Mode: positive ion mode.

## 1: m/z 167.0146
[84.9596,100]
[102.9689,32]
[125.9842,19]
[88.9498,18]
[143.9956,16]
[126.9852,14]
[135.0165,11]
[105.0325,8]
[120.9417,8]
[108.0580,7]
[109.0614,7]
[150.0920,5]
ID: Likely manganese adduct ion: MnC6H10NO+. RT 88 s.

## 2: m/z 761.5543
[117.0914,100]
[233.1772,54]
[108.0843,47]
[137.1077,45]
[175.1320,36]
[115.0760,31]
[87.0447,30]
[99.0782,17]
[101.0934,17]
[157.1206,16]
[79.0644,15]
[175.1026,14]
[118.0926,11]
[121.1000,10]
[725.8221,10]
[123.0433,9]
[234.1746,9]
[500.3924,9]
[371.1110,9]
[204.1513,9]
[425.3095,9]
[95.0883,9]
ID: By mass alone: 137.1077 C8H13N2+, 87.0447 C4H7O2+. Formula: undetermined. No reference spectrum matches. RT 591 s.

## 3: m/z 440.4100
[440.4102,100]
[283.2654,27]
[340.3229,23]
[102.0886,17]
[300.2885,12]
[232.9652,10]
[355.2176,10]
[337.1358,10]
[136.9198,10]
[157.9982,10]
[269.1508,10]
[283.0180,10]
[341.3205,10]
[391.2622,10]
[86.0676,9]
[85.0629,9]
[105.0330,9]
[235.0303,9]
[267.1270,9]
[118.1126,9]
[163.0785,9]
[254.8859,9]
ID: Best ion formula, uncertain: C27H54NO3+. RT 348 s.

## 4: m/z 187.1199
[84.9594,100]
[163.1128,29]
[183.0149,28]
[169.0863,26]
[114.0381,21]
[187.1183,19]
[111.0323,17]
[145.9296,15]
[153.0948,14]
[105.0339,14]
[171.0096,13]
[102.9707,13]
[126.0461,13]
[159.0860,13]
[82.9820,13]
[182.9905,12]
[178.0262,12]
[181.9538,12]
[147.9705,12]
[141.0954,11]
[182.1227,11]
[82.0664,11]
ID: By mass alone: 82.0664 C5H8N+. Formula: undetermined. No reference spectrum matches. RT 225 s.

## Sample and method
Acquired on: maXis
This injection: run type: blank
Data set: CMI - UVA Fecal Metabolomics 10.11.2018
MassIVE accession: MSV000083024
